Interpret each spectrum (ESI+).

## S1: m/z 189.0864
102.0548:100% [C4H8NO2+ (loss of C3H5NO2)]; 58.0651:29% [C3H8N+ (loss of C4H5NO4)]; 71.0606:21% [C3H7N2+ (loss of C4H6O4)]; 56.0504:17% [C3H6N+ (loss of C4H7NO4)]; 74.0584:14%
C7H13N2O4+; most likely C7H12N2O4 as [M+H]+. No structure assigned. Class: Carboxylic acids and derivatives. Confidence 0.80. Eluted at 2327 s.

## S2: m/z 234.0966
102.0555:100% [C4H8NO2+ (loss of C5H8O4)]; 110.0717:100%; 216.0839:98%; 170.0797:72%; 156.0635:67%; 188.0892:61%; 90.0555:58% [C3H8NO2+ (loss of C6H8O4)]; 87.0307:54%; 112.0387:45% [C5H6NO2+ (loss of C4H10O4)]; 56.0488:42% [C3H6N+ (loss of C6H10O6)]
C9H16NO6+; most likely C9H15NO6 as [M+H]+. No structure assigned. Confidence 0.76. Eluted at 2257 s.

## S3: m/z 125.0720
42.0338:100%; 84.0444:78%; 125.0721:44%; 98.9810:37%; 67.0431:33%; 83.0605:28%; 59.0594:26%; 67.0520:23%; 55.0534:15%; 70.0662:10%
Precursor loses C2H2O to 83.0605. Low-mass fragments fit 84.0444 C4H6NO+, 83.0605 C4H7N2+, 70.0662 C4H8N+, 59.0594 C2H7N2+, 55.0534 C4H7+, 42.0338 C2H4N+. Eluted at 2363 s.

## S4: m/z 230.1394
230.1395:100% [C12H16N5+ (precursor)]; 124.0868:50% [C6H10N3+ (loss of C6H6N2)]; 82.0644:21% [C5H8N+ (loss of C7H8N4)]; 44.0497:18% [C2H6N+ (loss of C10H10N4)]; 171.1113:14%; 148.0836:13%; 182.0345:12%; 43.0542:11% [C3H7+ (loss of C9H9N5)]; 155.1529:9%; 84.0450:7%
Ion formula C12H16N5+; adduct and structure open. This scan alone may not settle the call. Confidence 0.92. Eluted at 2278 s.

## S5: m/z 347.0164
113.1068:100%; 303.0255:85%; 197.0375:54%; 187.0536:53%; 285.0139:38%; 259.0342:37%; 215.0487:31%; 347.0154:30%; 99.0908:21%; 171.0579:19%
Precursor loses CO2 to 303.0255. Low-mass fragments fit 113.1068 C6H13N2+, 99.0908 C5H11N2+. Eluted at 2345 s.

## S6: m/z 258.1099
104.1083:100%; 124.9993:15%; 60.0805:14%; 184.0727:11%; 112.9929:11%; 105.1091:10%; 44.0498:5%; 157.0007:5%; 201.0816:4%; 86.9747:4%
Tentative composition C8H21NO6P+. This scan alone may not settle the call. Eluted at 2282 s.

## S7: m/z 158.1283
71.0494:100% [C4H7O+ (loss of C3H9N3)]; 71.0589:90%; 110.0708:45% [C5H8N3+ (loss of C2H8O)]; 46.0652:24% [C2H8N+ (loss of C5H8N2O)]; 70.0653:24% [C4H8N+ (loss of C3H8N2O)]; 43.0551:21% [C3H7+ (loss of C4H9N3O)]; 158.1284:17% [C7H16N3O+ (precursor)]; 88.0873:10% [C3H10N3+ (loss of C4H6O)]; 111.0751:8%; 42.0346:8% [C2H4N+ (loss of C5H12N2O)]
C7H16N3O+; most likely C7H15N3O as [M+H]+. No structure assigned. Confidence 0.88. Eluted at 2323 s.

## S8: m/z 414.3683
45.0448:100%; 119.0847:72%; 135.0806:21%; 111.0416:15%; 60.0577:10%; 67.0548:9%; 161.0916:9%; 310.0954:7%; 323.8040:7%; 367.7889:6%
Tentative formulas, best first: C23H48N3O3+, score 0.60. The first would be C23H47N3O3 as [M+H]+. Assuming C23H48N3O3+: assigned ions: 161.0916 C6H13N2O3+, 135.0806 C9H11O+, 119.0847 C9H11+, 67.0548 C5H7+. Eluted at 2381 s.

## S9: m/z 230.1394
230.1385:100% [C12H16N5+ (precursor)]; 124.0880:36% [C6H10N3+ (loss of C6H6N2)]; 42.0340:21% [C2H4N+ (loss of C10H12N4)]; 82.0655:17% [C5H8N+ (loss of C7H8N4)]; 172.0868:15% [C10H10N3+ (loss of C2H6N2)]; 55.0552:13% [C4H7+ (loss of C8H9N5)]; 58.0697:9%; 201.9568:8%; 213.1126:7% [C12H13N4+ (loss of NH3)]; 43.0542:7% [C3H7+ (loss of C9H9N5)]
Ion formula C12H16N5+; adduct and structure open. Class: Diazines. This scan alone may not settle the call. Confidence 0.92. Eluted at 2361 s.

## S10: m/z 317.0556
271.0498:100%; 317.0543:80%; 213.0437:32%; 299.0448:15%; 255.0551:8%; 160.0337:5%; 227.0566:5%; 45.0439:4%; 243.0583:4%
Precursor loses H2O to 299.0448, CH2O2 to 271.0498. Tentative formulas, best first: C10H13N4O6S+, score 0.18. Eluted at 2350 s.

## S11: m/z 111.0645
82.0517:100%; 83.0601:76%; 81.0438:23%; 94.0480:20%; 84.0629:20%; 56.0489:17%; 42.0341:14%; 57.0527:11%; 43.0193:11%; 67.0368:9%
Low-mass fragments fit 83.0601 C4H7N2+, 56.0489 C3H6N+, 42.0341 C2H4N+. Eluted at 2348 s.

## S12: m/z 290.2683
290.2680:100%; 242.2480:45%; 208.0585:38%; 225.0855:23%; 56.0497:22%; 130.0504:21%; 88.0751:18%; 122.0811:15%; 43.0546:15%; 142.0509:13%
Tentative composition C16H36NO3+. This scan alone may not settle the call. Eluted at 2323 s.

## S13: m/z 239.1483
45.0342:100% [C2H5O+ (loss of C8H18O5)]; 89.0600:55% [C4H9O2+ (loss of C6H14O4)]; 167.0887:11%; 73.0273:10% [C3H5O2+ (loss of C7H18O4)]; 70.0640:6%; 95.0821:4%
Likely pentaethylene glycol, OCCOCCOCCOCCOCCO or a close isomer (C10H22O6, [M+H]+). Confidence 0.78. Eluted at 2354 s.
Ranked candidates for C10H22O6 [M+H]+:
  0.37 pentaethylene glycol, OCCOCCOCCOCCOCCO
  0.63 other

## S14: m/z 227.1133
110.0707:100% [C5H8N3+ (loss of C4H7NO3)]; 83.0600:13% [C4H7N2+ (loss of C5H8N2O3)]; 95.0630:11%; 143.0782:10%; 181.1033:5%; 124.0870:5% [C6H10N3+ (loss of C3H5NO3)]
C9H15N4O3+; most likely C9H14N4O3 as [M+H]+. No structure assigned. Class: Carboxylic acids and derivatives. This scan alone may not settle the call. Confidence 0.93. Eluted at 2267 s.

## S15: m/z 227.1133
110.0709:100% [C5H8N3+ (loss of C4H7NO3)]; 83.0600:15% [C4H7N2+ (loss of C5H8N2O3)]; 111.0452:12%; 71.0848:9% [C5H11+ (loss of C4H4N4O3)]; 55.0530:9%; 86.0954:7% [C5H12N+ (loss of C4H3N3O3)]; 138.0618:7%; 150.0531:5%; 192.0759:5% [C9H10N3O2+ (loss of H2O + NH3)]; 124.0818:4%
[M+H]+ of C9H14N4O3; a weak lead is Alanylhistidine, CC(N)C(=O)NC(Cc1cnc[nH]1)C(=O)O or something close to it. Class: Carboxylic acids and derivatives. Confidence 0.50. Eluted at 2317 s.
Ranked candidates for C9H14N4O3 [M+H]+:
  0.30 Carnosine, NCCC(=O)NC(Cc1cnc[nH]1)C(=O)O
  0.08 Alanylhistidine, CC(N)C(=O)NC(Cc1cnc[nH]1)C(=O)O
  0.03 CC(NC(=O)C(N)Cc1cnc[nH]1)C(=O)O
  0.59 other

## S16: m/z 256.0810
97.0285:100% [C5H5O2+ (loss of C6H9NO4)]; 45.0341:32% [C2H5O+]; 114.0542:23% [C5H8NO2+ (loss of C6H6O4)]; 89.0605:22% [C4H9O2+ (loss of C7H5NO4)]; 192.0698:19%; 210.0735:18%; 159.1147:17%; 98.0583:14%; 112.9923:14%; 142.0481:14%
Tentative composition C11H14NO6+. Confidence 0.85. Eluted at 2365 s.
Ranked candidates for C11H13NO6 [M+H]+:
  0.14 O=C(O)C1COCC1N1C(=O)C2CCC(O2)C1=O
  0.05 CC1(C)OC2OC3CN4C(=O)C(=O)C4OC3C2O1
  0.04 O=C1C2CCC(O2)C(=O)N1C1(C(=O)O)CCOC1
  0.77 other

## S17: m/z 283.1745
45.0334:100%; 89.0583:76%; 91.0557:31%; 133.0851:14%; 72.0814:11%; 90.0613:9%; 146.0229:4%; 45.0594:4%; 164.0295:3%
Ion formula C12H27O7+; adduct and structure open. This scan alone may not settle the call. Eluted at 2375 s.

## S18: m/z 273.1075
130.0497:100% [C5H8NO3+ (loss of C6H9NO3)]; 97.0276:91% [C5H5O2+ (loss of C6H12N2O4)]; 83.0492:83% [C5H7O+ (loss of C6H10N2O5)]; 81.0334:61% [C5H5O+ (loss of C6H12N2O5)]; 147.0854:60%; 85.1013:52% [C6H13+ (loss of C5H4N2O6)]; 43.0542:44% [C3H7+]; 162.0543:43% [C9H8NO2+ (loss of C2H9NO4)]; 192.0636:42%; 44.0583:42%
C11H17N2O6+; most likely C11H16N2O6 as [M+H]+. No structure assigned. Confidence 0.75. Eluted at 2306 s.

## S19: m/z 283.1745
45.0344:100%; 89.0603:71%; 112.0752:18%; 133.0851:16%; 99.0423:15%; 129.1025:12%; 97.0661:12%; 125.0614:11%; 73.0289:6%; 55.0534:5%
Low-mass fragments fit 89.0603 C4H9O2+, 73.0289 C3H5O2+, 45.0344 C2H5O+. Tentative formulas, best first: C13H23N4O3+, score 0.14. Eluted at 2321 s.

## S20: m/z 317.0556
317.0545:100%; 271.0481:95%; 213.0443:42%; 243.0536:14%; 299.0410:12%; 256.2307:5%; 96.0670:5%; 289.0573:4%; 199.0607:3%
Tentative formulas, best first: C9H17O10S+, score 0.16. Eluted at 2317 s.

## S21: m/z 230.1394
230.1410:100% [C12H16N5+ (precursor)]; 124.0873:38% [C6H10N3+ (loss of C6H6N2)]; 69.0694:25% [C5H9+ (loss of C7H7N5)]; 42.0341:23% [C2H4N+ (loss of C10H12N4)]; 66.0330:14% [C4H4N+ (loss of C8H12N4)]; 149.0824:11% [C7H9N4+ (loss of C5H7N)]; 189.1106:7%; 200.9697:6%; 55.9346:5%; 172.0806:5%
Tentative composition C12H16N5+. This scan alone may not settle the call. Confidence 0.78. Eluted at 2311 s.

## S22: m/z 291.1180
130.0490:100% [C5H8NO3+ (loss of C6H11NO4)]; 208.0597:67% [C10H10NO4+ (loss of CH9NO3)]; 97.0284:44% [C5H5O2+ (loss of C6H14N2O5)]; 84.0445:26% [C4H6NO+]; 192.0645:26% [C10H10NO3+ (loss of CH9NO4)]; 102.0542:23% [C4H8NO2+ (loss of C7H11NO5)]; 148.0768:19% [C9H10NO+ (loss of C2H9NO6)]; 69.0341:17% [C4H5O+]; 162.0542:16% [C9H8NO2+ (loss of C2H11NO5)]; 65.0394:14% [C5H5+]
Tentative composition C11H19N2O7+. Confidence 0.58. Eluted at 2304 s.

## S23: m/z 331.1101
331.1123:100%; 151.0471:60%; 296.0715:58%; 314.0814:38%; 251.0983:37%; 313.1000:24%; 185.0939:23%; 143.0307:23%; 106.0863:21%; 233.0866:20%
Tentative composition C11H20N2NaO8+. This scan alone may not settle the call. Eluted at 2346 s.

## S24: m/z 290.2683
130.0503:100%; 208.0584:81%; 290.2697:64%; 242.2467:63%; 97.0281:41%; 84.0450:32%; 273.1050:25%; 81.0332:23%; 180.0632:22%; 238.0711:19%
Tentative composition C16H36NO3+. Eluted at 2358 s.

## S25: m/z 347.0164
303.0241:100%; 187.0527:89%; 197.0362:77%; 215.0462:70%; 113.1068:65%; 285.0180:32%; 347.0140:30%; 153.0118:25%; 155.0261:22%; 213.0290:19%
Low-mass fragments fit 113.1068 C6H13N2+. Eluted at 2311 s.

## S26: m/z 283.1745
45.0341:100% [C2H5O+]; 89.0598:80% [C4H9O2+ (loss of C8H18O5)]; 67.0541:19% [C5H7+]; 152.0686:19%; 44.0495:19%; 133.0817:12%; 70.0654:8%; 118.0640:7%; 266.1506:6%
[M+H]+ of C12H26O7; best candidate, uncertain: Hexaethylene glycol, OCCOCCOCCOCCOCCOCCO. Confidence 0.67. Eluted at 2270 s.
Ranked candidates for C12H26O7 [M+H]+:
  0.67 Hexaethylene glycol, OCCOCCOCCOCCOCCOCCO
  0.33 other

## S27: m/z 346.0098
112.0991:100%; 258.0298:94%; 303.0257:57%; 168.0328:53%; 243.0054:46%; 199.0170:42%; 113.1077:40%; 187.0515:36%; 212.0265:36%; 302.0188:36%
Precursor loses CO2 to 302.0188. Low-mass fragments fit 113.1077 C6H13N2+. Eluted at 2305 s.

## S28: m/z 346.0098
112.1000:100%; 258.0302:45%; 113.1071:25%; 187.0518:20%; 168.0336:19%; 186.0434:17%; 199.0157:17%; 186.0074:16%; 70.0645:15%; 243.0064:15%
Low-mass fragments fit 113.1071 C6H13N2+, 70.0645 C4H8N+. Eluted at 2281 s.

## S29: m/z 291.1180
130.0492:100% [C5H8NO3+ (loss of C6H11NO4)]; 208.0598:78% [C10H10NO4+ (loss of CH9NO3)]; 97.0285:56% [C5H5O2+ (loss of C6H14N2O5)]; 81.0334:52% [C5H5O+]; 84.0446:27% [C4H6NO+]; 225.0860:23% [C10H13N2O4+ (loss of CH6O3)]; 238.0696:18% [C11H12NO5+ (loss of 2 H2O + NH3)]; 243.2499:16%; 179.0818:14% [C9H11N2O2+ (loss of C2H8O5)]; 192.0625:14%
C11H19N2O7+; most likely C11H18N2O7 as [M+H]+. No structure assigned. Confidence 0.73. Eluted at 2371 s.
Ranked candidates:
  0.25 Chrysopine, NC(=O)CCC1NCC2(OCC(O)C(O)C2O)OC1=O as [M+H]+
  0.21 NC(=O)CCC(NCC(=O)C(O)C(O)C(O)CO)C(=O)O as [M+H-H2O]+
  0.54 other

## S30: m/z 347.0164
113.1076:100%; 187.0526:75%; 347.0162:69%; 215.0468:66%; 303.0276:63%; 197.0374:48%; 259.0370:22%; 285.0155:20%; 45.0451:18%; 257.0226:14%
Precursor loses CO2 to 303.0276. Low-mass fragments fit 113.1076 C6H13N2+. Eluted at 2274 s.

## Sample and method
Organism or sample type: Homo sapiens
MS platform: 6545 Q-TOF LC/MS
Sample: dose: 20 uL injection
Study: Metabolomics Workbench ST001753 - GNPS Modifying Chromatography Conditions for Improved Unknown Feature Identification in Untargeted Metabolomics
Keywords: GNPS
